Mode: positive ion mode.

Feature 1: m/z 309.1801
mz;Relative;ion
71.0858;5;C5H11+
81.0700;5;C6H9+
83.0856;10;C6H11+
97.0648;4;C6H9O+
99.0804;8;C6H11O+
123.0552;100;C6H7N2O+
127.0753;4;C7H11O2+
139.1117;5;C9H15O+
169.1223;8;C10H17O2+
309.1801;42;C16H25N2O4+ (precursor)
Annotation: C16H25N2O4+; most likely C16H25N2O4 as [M]+. No structure assigned. Estimated probability 0.75. Eluted at 2.2 min.

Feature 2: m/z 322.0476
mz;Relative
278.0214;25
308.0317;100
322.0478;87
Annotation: Tentative formulas, best first: C15H13ClNO5+ 0.20. Eluted at 2.7 min.

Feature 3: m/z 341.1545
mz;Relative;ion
187.0702;4;
217.0810;77;
249.1069;100;C8H14N6NaO2+ (loss of C3H8O3)
279.1172;47;C9H16N6NaO3+ (loss of C2H6O2)
Annotation: C11H22N6NaO5+; most likely C11H22N6O5 as [M+Na]+. No structure assigned. Estimated probability 0.77. Eluted at 3.0 min.
Possible structures for C11H22N6O5 [M+Na]+ (probability): 0.20 COCNc1nc(N(CO)COC)nc(N(CO)COC)n1; 0.17 COCN(CO)c1nc(NCO)nc(N(COC)COC)n1; 0.63 something else

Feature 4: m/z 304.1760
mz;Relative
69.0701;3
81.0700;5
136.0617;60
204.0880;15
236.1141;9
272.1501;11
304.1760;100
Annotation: Precursor loses CH4O to 272.1501, C5H8 to 236.1141. By mass alone: 81.0700 C6H9+. Eluted at 3.1 min.

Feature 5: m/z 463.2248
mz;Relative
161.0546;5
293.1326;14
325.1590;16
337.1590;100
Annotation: No annotation. Eluted at 3.4 min.

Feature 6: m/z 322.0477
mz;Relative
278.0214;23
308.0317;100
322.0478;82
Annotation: Tentative formulas, best first: C14H13NO6P+ 0.14; C15H13ClNO5+ 0.09. Eluted at 3.7 min.

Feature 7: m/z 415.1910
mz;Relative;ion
261.1069;6;
263.1224;17;
291.1171;100;C9H20N2NaO7+
293.1326;34;
353.1550;12;C12H22N6NaO5+ (loss of C2H6O2)
367.1702;21;C13H24N6NaO5+ (loss of CH4O2)
Annotation: Tentative composition C14H28N6NaO7+. Estimated probability 0.58. Eluted at 4.2 min.
Possible structures for C14H28N6O7 [M+Na]+ (probability): 0.12 COCOCN(CO)c1nc(N(CO)COC)nc(N(COC)COC)n1; 0.09 COCN(CO)c1nc(N(COC)COC)nc(N(COC)COCO)n1 (in silico); 0.79 something else

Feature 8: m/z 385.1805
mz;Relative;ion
177.0882;4;
217.0809;12;
261.1066;100;C8H18N2NaO6+
263.1222;20;
293.1325;68;C10H18N6NaO3+ (loss of C3H8O3)
323.1434;28;C11H20N6NaO4+ (loss of C2H6O2)
337.1589;86;C12H22N6NaO4+ (loss of CH4O2)
Annotation: Tentative composition C13H26N6NaO6+. Estimated probability 0.67. Eluted at 4.3 min.
Possible structures for C13H26N6O6 [M+Na]+ (probability): 0.32 COCN(COC)c1nc(N(CO)CO)nc(N(COC)COC)n1; 0.12 COCN(CO)c1nc(N(CO)COC)nc(N(COC)COC)n1; 0.56 something else

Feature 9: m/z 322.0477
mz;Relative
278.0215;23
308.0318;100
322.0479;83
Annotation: Tentative formulas, best first: C14H13NO6P+ 0.11. Eluted at 4.4 min.

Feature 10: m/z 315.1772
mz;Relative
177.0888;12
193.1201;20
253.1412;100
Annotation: No confident match or formula. Eluted at 4.5 min.

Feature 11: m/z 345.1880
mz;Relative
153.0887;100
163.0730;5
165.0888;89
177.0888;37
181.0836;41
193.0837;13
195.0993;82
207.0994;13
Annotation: Unknown. Eluted at 4.5 min.

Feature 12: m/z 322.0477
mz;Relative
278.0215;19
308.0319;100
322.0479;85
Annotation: Tentative formulas, best first: C14H13NO6P+ 0.10. Eluted at 4.8 min.

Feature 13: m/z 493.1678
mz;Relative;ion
279.0469;42;C11H12NaO7+
279.1198;13;C13H20NaO5+
307.0417;100;C12H12NaO8+
325.0528;12;C12H14NaO9+
447.1624;35;C21H28NaO9+ (loss of CH2O2)
475.1573;71;C22H28NaO10+ (loss of H2O)
493.1674;10;C22H30NaO11+ (precursor)
Annotation: C22H30NaO11+; most likely C22H30O11 as [M+Na]+. No structure assigned. Estimated probability 0.84. Eluted at 4.8 min.

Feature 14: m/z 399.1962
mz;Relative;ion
130.0654;12;C9H8N+
163.0731;5;
335.2027;5;
337.1600;100;C12H22N6NaO4+ (loss of C2H6O2)
399.1973;14;C14H28N6NaO6+ (precursor)
Annotation: Likely COCN(CO)c1nc(N(COC)COC)nc(N(COC)COC)n1 (C14H28N6O6, [M+Na]+). Estimated probability 0.81. Eluted at 4.9 min.
Possible structures for C14H28N6O6 [M+Na]+ (probability): 0.81 COCN(CO)c1nc(N(COC)COC)nc(N(COC)COC)n1; 0.19 something else

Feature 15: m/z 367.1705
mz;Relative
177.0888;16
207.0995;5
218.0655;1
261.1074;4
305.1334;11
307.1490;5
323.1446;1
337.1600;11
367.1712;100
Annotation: Precursor loses CH2O to 337.1600, C2H4O2 to 307.1490. Eluted at 4.9 min.

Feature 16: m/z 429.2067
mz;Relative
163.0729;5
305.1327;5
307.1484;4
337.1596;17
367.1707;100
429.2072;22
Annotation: No annotation. Eluted at 5.0 min.

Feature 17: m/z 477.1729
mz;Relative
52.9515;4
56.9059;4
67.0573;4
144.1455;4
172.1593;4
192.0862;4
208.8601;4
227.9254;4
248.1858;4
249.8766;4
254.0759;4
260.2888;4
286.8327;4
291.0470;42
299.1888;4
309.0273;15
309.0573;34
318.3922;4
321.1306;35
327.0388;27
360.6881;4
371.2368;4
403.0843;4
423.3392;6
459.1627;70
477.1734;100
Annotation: Precursor loses H2O to 459.1627. Eluted at 5.1 min.

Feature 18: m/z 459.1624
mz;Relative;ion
291.0469;84;C12H12NaO7+
459.1624;100;C22H28NaO9+ (precursor)
Annotation: Tentative composition C22H28NaO9+. Estimated probability 0.64. Eluted at 5.3 min.

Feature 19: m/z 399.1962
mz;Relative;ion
130.0650;18;C9H8N+
158.0600;11;C10H8NO+
240.0766;11;
242.0923;5;C13H12N3O2+
254.0920;5;
337.1590;100;C12H22N6NaO4+ (loss of C2H6O2)
Annotation: Likely COCN(CO)c1nc(N(COC)COC)nc(N(COC)COC)n1 (C14H28N6O6, [M+Na]+). Estimated probability 0.79. Eluted at 5.3 min.
Possible structures for C14H28N6O6 [M+Na]+ (probability): 0.79 COCN(CO)c1nc(N(COC)COC)nc(N(COC)COC)n1; 0.21 something else

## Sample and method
Source: Methylobacter tundripaludum
Acquired on: Q-Exactive
Preparation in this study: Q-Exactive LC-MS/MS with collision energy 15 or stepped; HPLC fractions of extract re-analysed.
Genotype: wild type
Project: Methylobacter Natural Product Discovery
